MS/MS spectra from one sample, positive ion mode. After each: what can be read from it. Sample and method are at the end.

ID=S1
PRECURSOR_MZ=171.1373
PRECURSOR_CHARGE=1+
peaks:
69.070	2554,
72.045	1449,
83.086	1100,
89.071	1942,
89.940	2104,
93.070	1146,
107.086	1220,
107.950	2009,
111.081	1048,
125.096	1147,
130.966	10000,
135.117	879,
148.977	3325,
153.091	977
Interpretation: The ion is C10H19O2+. Much of the strong signal is not assigned to this ion. Retention time: 9.2 min.

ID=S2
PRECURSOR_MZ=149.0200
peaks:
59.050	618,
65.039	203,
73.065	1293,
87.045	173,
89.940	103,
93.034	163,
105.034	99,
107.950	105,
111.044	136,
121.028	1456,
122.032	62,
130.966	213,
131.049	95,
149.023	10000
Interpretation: The ion is C8H5O3+. Retention time: 5.5 min.

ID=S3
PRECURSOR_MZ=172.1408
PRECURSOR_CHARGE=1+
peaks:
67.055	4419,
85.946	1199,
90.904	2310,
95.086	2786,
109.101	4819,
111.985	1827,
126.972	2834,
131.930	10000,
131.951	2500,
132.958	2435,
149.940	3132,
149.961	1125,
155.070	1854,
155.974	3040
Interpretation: Ion formula probably C10H19O2+. The selected precursor is its M+1 isotope peak. Retention time: 2.9 min.

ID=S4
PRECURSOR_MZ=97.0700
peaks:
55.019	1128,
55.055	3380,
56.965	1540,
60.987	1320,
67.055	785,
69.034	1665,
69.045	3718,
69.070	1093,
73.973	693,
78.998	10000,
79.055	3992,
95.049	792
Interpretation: No confident match or formula. Retention time: 2.1 min.

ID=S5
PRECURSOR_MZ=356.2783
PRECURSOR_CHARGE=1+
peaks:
55.019	487,
73.048	915,
90.022	647,
90.987	534,
104.870	553,
113.933	648,
115.039	569 = C5H7O3+,
118.078	1458 = C9H10+•,
125.154	655,
161.096	9033 = C11H13O+,
176.120	2920 = C12H16O+•,
177.091	3818 = C11H13O2+,
243.853	645,
249.184	10000
Interpretation: Ion formula probably C20H38NO4+. Retention time: 0.3 min.

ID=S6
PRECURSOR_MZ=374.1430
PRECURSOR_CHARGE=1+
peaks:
50.043	430,
73.047	1245,
85.029	595 = C4H5O2+,
87.885	436,
177.054	10000 = C10H9O3+,
187.045	546 = C4H11O8+,
195.065	1393 = C10H11O4+,
240.727	646,
251.062	603,
255.076	703,
280.954	603,
287.007	704,
363.364	678
Interpretation: Tentatively Feruloyl Hexoside, COc1cc(C=CC(=O)OC2OC(CO)C(O)C(O)C2O)ccc1O or a related isomer (C16H20O9, [M+NH4]+). Retention time: 6.7 min.
Candidates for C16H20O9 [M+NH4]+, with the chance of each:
- Feruloyl Hexoside, COc1cc(C=CC(=O)OC2OC(CO)C(O)C(O)C2O)ccc1O 51%
- COc1ccc(C=CC(=O)O)c(OC2OC(CO)C(O)C(O)C2O)c1 18%
- 1-O-2'-Hydroxy-4'-methoxycinnamoyl-b-glucose, COc1ccc(C=CC(=O)OC2OC(CO)C(O)C(O)C2O)c(O)c1 5%
- other 26%

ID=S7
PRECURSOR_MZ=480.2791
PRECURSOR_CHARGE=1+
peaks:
57.034	734 = C3H5O+,
71.050	6172 = C4H7O+,
81.070	790 = C6H9+,
83.049	906 = C5H7O+,
85.029	10000 = C4H5O2+,
90.025	671,
107.049	8418 = C7H7O+,
111.043	654 = C6H7O2+,
129.054	3403 = C6H9O3+,
133.065	2257 = C9H9O+,
135.044	889 = C8H7O2+,
137.060	2881 = C8H9O2+,
147.081	621 = C10H11O+,
187.111	984 = C13H15O+
Interpretation: Ion formula probably C22H42NO10+. Retention time: 7.9 min.
Candidates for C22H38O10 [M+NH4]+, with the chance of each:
- Linalool-3-Rutinoside, C=CC(C)(CCC=C(C)C)OC1OC(COC2OC(C)C(O)C(O)C2O)C(O)C(O)C1O 13%
- CC1=CCC(C(C)(C)OC2OC(COC3OC(C)C(O)C(O)C3O)C(O)C(O)C2O)CC1 6%
- Neryl rhamnosyl-glucoside, CC(C)=CCCC(C)=CCOC1OC(COC2OC(C)C(O)C(O)C2O)C(O)C(O)C1O 3%
- other 78%

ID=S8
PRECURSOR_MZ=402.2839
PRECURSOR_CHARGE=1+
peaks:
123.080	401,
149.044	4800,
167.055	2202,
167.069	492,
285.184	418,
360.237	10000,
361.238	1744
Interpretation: Likely siloxane background ion. Retention time: 8.0 min.

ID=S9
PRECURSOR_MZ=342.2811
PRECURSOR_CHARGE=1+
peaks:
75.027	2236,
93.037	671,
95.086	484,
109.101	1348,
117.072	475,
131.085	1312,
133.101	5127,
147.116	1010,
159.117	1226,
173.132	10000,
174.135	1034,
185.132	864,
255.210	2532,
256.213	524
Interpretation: Candidate ion formulas, none certain: C20H40NOS+, score 0.13. By mass alone: 133.101 C10H13+, 131.085 C10H11+, 109.101 C8H13+. Retention time: 10.2 min.

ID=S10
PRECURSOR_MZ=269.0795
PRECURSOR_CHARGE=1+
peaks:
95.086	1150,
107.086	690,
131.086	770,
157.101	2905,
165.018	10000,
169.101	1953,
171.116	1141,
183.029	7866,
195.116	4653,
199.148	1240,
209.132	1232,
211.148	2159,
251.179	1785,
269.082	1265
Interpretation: Ion formula probably C16H13O4+. Much of the strong signal is not assigned to this ion. Retention time: 8.7 min.

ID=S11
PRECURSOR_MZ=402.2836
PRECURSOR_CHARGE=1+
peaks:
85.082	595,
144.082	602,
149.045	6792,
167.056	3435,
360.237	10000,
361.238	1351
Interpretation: Likely siloxane background ion. Retention time: 0.7 min.

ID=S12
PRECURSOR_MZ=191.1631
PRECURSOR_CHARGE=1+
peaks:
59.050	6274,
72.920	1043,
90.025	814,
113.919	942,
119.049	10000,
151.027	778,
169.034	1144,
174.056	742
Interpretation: Ion formula probably C10H23O3+. This spectrum alone may not be enough to confirm it. Much of the strong signal is not assigned to this ion. Retention time: 11.1 min.

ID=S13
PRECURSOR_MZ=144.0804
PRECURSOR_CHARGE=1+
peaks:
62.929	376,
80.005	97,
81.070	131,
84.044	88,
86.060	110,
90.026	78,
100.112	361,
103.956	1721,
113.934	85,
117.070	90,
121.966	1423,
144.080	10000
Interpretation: Ion formula probably C10H10N+. Retention time: 9.8 min.

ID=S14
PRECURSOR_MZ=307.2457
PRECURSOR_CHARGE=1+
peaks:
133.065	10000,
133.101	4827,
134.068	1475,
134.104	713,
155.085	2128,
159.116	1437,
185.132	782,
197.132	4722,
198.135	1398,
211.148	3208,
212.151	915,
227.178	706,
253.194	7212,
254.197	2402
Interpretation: C19H32NO2+; most likely C19H28O2 as [M+NH4]+. No structure assigned. The selected precursor is its M+1 isotope peak. Retention time: 9.7 min.

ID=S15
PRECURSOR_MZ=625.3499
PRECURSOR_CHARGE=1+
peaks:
72.918	693,
94.928	558,
112.002	544,
149.024	599 = C8H5O3+,
185.095	9404 = C13H13O+,
191.904	609,
247.796	569,
267.174	1227 = C19H23O+,
271.178	573,
313.179	10000 = C20H25O3+,
314.184	699,
331.188	720 = C20H27O4+,
360.206	620,
364.674	620
Interpretation: C40H49O6+; most likely C20H24O3 as [2M+H]+. No structure assigned. This ion alone may not settle the call. Retention time: 8.6 min.

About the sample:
Organisms in the study include: Bacteria, Fungi
Acquired on: Q Exactive Plus
Material: building material coupon swab
Setting: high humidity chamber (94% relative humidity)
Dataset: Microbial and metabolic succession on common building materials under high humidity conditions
